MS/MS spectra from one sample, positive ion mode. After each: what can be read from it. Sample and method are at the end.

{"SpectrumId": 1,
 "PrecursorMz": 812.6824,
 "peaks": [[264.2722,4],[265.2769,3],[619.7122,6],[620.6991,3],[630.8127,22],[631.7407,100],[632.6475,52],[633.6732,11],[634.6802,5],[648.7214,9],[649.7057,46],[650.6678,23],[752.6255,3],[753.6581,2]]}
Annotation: Tentative composition C48H95NO6P+. Another ion of the same compound would help confirm this. Retention 62.8 min.

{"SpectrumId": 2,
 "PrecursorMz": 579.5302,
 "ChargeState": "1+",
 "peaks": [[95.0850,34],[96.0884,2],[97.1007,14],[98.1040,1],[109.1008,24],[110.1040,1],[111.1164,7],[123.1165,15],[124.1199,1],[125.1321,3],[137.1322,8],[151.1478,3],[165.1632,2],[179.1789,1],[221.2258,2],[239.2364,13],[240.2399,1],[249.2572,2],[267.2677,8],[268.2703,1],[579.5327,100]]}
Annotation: Tentative composition C37H71O4+. Retention 63.4 min.
Annotated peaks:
  579.5327 C37H71O4+ (precursor)
  267.2677 C18H35O+
  249.2572 C18H33+
  239.2364 C16H31O+
  221.2258 C16H29+
  165.1632 C12H21+
  151.1478 C11H19+
  137.1322 C10H17+
  125.1321 C9H17+
  123.1165 C9H15+
  111.1164 C8H15+
  109.1008 C8H13+
  97.1007 C7H13+
  95.0850 C7H11+

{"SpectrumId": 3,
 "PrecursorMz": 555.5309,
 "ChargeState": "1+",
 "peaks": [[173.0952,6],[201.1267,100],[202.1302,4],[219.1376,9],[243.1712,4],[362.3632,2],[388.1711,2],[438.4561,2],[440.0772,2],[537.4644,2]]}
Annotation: Tentative composition C35H71O4+. This scan alone may not settle the call. Retention 63.5 min.

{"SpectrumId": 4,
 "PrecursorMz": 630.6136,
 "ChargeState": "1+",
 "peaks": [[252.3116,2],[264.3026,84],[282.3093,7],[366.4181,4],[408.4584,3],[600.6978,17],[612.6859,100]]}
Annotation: Ion formula C42H80NO2+; adduct and structure open. This scan alone may not settle the call. Some main peaks are unassigned, so the spectrum may be mixed. Retention 63.8 min.

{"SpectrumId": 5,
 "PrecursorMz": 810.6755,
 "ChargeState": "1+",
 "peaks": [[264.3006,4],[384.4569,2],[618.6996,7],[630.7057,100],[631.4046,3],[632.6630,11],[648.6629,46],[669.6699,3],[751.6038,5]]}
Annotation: Ion formula C48H92NO8+; adduct and structure open. This scan alone may not settle the call. Retention 62.7 min.

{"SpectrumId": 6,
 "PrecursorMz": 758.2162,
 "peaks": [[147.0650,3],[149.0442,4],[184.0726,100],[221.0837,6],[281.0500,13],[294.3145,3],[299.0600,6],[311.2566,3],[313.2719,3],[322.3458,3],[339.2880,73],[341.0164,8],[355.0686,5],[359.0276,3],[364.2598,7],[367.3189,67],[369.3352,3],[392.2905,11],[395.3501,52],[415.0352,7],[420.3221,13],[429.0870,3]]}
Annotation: Reads as siloxane background ion. This scan alone may not settle the call. Retention 63.9 min.

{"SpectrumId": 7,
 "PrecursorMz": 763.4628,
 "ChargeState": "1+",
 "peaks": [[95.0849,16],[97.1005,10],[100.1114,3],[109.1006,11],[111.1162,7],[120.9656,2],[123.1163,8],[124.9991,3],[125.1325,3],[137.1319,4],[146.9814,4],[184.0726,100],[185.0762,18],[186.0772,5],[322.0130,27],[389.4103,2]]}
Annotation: Low-mass fragments fit 123.1163 C9H15+, 111.1162 C8H15+, 109.1006 C8H13+, 97.1005 C7H13+, 95.0849 C7H11+. Retention 63.4 min.

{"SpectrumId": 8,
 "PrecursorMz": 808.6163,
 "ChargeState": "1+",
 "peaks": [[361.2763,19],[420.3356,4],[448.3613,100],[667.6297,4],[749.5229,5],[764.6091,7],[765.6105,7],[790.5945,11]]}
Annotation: Ion formula C47H87NO7P+; adduct and structure open. This scan alone may not settle the call. Retention 63.7 min.

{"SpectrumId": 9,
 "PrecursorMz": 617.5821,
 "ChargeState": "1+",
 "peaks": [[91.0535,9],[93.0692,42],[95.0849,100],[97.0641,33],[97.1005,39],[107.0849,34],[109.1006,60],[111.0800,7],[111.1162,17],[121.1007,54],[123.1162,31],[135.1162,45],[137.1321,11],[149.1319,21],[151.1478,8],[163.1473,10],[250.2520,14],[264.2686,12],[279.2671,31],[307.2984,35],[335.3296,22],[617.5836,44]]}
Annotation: Tentative composition C41H77O3+. This scan alone may not settle the call. Retention 63.0 min.
Annotated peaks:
  617.5836 C41H77O3+ (precursor)
  335.3296 C23H43O+
  307.2984 C21H39O+
  279.2671 C19H35O+
  163.1473 C12H19+
  151.1478 C11H19+
  149.1319 C11H17+
  137.1321 C10H17+
  135.1162 C10H15+
  123.1162 C9H15+
  121.1007 C9H13+
  111.1162 C8H15+
  111.0800 C7H11O+
  109.1006 C8H13+
  107.0849 C8H11+
  97.1005 C7H13+
  97.0641 C6H9O+
  95.0849 C7H11+
  93.0692 C7H9+
  91.0535 C7H7+

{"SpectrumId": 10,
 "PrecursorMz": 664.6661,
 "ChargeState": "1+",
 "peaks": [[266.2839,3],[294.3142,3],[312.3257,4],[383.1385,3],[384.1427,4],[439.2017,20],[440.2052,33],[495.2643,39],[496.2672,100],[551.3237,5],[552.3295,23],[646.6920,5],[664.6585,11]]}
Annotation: Reads as inorganic or metal-containing ion. This scan alone may not settle the call. Retention 64.2 min.

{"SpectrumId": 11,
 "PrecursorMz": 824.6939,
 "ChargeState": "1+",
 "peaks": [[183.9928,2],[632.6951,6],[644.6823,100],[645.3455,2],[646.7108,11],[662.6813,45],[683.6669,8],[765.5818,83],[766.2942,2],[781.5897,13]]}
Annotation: Probably HexCer 43:2;O2, C49H93NO8, as [M+H]+. This scan alone may not settle the call. Retention 63.8 min.
Annotated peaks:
  683.6669 C47H87O2+
  662.6813 C44H88NO2+

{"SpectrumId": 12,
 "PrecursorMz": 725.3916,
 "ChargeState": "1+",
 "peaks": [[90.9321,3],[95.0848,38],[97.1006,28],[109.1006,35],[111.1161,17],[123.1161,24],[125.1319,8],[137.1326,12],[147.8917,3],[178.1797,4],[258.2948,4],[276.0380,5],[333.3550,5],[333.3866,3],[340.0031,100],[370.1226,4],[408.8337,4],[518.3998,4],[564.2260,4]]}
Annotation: Low-mass fragments fit 137.1326 C10H17+, 125.1319 C9H17+, 123.1161 C9H15+, 111.1161 C8H15+, 109.1006 C8H13+, 97.1006 C7H13+, 95.0848 C7H11+. Retention 62.4 min.

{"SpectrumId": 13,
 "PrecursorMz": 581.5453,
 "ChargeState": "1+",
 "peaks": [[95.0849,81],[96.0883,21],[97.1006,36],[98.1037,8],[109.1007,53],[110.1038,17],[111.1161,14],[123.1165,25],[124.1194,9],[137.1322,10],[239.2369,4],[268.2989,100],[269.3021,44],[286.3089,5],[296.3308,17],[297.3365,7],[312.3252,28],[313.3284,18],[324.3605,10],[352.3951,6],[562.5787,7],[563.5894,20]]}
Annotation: Tentative composition C37H73O4+. Retention 63.6 min.

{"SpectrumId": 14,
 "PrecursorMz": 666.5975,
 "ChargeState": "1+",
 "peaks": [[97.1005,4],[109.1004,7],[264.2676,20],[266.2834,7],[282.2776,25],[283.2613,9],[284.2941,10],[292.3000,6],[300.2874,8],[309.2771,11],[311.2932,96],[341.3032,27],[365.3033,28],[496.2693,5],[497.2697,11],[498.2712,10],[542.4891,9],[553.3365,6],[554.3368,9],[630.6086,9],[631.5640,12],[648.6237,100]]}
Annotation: Ion formula C41H80NO5+; adduct and structure open. Likely class: Glycerolipids. Retention 63.9 min.
Annotated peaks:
  631.5640 C41H75O4+ (H2O + NH3 lost)
  365.3033 C23H41O3+
  341.3032 C21H41O3+
  311.2932 C20H39O2+
  309.2771 C20H37O2+
  300.2874 C18H38NO2+
  292.3000 C20H38N+
  284.2941 C18H38NO+
  283.2613 C18H35O2+
  282.2776 C18H36NO+
  266.2834 C18H36N+
  264.2676 C18H34N+
  109.1004 C8H13+
  97.1005 C7H13+

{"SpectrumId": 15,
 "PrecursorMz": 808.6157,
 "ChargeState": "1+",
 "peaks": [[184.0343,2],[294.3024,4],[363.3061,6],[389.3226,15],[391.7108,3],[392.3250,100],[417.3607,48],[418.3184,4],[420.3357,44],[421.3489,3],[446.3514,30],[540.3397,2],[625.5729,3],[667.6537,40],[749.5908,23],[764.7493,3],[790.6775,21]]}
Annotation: Tentative composition C47H87NO7P+. Retention 62.6 min.

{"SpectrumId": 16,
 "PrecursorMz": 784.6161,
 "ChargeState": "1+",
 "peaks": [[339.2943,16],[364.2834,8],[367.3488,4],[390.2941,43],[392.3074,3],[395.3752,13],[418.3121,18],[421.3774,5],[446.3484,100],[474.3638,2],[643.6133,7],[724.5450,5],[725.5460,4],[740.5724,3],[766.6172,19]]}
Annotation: A weak lead: PE O-40:3, C45H86NO7P, [M+H]+. This scan alone may not settle the call. Retention 63.0 min.
Annotated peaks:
  725.5460 C42H78O7P+ (C3H9N lost)
  643.6133 C40H84O3P+
  421.3774 C24H54O3P+
  364.2834 C22H38NO3+

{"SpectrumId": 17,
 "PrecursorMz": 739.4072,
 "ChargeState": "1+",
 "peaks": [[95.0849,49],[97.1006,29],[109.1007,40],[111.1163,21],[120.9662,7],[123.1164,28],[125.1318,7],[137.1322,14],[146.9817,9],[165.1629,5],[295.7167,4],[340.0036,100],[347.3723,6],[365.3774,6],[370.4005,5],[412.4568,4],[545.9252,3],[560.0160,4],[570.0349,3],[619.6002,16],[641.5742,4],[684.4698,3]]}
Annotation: Low-mass fragments fit 137.1322 C10H17+, 125.1318 C9H17+, 123.1164 C9H15+, 111.1163 C8H15+, 109.1007 C8H13+, 97.1006 C7H13+, 95.0849 C7H11+. Retention 63.4 min.

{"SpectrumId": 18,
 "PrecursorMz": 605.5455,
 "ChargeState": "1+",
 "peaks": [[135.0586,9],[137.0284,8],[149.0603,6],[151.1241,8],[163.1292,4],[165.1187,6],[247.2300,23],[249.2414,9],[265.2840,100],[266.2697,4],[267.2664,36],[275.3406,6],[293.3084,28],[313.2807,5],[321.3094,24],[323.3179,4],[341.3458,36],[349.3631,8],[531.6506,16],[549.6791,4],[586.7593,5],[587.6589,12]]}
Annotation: Tentative composition C39H73O4+. This scan alone may not settle the call. Retention 63.5 min.

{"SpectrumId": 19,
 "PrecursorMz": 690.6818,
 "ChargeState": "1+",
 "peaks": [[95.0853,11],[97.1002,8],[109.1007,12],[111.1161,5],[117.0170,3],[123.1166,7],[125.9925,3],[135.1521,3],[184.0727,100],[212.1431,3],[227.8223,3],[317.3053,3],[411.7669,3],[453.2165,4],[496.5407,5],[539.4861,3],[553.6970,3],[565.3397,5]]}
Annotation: Low-mass fragments fit 123.1166 C9H15+, 109.1007 C8H13+, 97.1002 C7H13+, 95.0853 C7H11+. Retention 64.2 min.

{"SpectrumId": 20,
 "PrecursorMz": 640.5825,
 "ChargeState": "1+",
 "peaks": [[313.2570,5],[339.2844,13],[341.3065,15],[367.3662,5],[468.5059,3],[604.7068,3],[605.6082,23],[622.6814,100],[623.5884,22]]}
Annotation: Tentative composition C39H78NO5+. This scan alone may not settle the call. Some main peaks are unassigned, so the spectrum may be mixed. Retention 63.5 min.

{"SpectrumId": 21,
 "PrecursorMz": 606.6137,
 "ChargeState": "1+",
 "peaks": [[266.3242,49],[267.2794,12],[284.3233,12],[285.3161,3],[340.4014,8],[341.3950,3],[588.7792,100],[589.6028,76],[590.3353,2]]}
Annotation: Ion formula C40H80NO2+; adduct and structure open. This scan alone may not settle the call. Some main peaks are unassigned, so the spectrum may be mixed. Retention 64.1 min.

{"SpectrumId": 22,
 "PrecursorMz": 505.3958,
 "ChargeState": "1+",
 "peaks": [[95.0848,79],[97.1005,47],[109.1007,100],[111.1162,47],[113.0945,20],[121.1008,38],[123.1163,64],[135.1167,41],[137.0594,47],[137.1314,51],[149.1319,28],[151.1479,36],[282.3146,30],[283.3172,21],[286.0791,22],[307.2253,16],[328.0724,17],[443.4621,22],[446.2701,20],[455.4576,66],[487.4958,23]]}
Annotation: Tentative composition C30H53N2O4+. This scan alone may not settle the call. Retention 62.7 min.
Annotated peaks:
  307.2253 C19H31O3+
  282.3146 C19H40N+
  151.1479 C11H19+
  149.1319 C11H17+
  137.1314 C10H17+
  137.0594 C8H9O2+
  135.1167 C10H15+
  123.1163 C9H15+
  121.1008 C9H13+
  111.1162 C8H15+
  109.1007 C8H13+
  97.1005 C7H13+
  95.0848 C7H11+

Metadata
Organism: Homo sapiens
Acquired on: LTQ Orbitrap Velos
Method: lipidomics, positive mode
Treatment: MERS-CoV delta35 mutant infection
Time: 0 hours
Material: Calu-3 2B4 cells
Title: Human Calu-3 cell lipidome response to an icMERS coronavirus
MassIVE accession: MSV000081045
